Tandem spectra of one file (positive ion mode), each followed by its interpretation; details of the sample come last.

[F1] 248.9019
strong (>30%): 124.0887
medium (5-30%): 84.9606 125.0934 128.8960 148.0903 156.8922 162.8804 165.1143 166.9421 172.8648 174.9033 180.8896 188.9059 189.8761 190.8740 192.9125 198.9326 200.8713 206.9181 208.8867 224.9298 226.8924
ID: Reads as inorganic or metal-containing ion. Retention 743 s.

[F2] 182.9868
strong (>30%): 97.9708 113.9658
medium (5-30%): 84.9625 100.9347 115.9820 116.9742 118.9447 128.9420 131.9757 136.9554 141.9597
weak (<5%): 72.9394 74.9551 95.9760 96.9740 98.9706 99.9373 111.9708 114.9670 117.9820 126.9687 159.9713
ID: Reads as inorganic or metal-containing ion. Retention 744 s.

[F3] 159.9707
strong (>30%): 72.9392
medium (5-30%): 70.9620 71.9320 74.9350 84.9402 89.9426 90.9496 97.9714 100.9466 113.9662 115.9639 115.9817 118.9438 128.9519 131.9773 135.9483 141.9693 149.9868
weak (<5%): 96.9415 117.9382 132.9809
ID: Reads as inorganic or metal-containing ion. Retention 745 s.

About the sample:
Organism: Mus musculus
Acquired on: maXis
Sample: time: day 1 of C21; treatment: control virus (no DREADD) with C21; material: feces; genotype: TH-Cre
Accession: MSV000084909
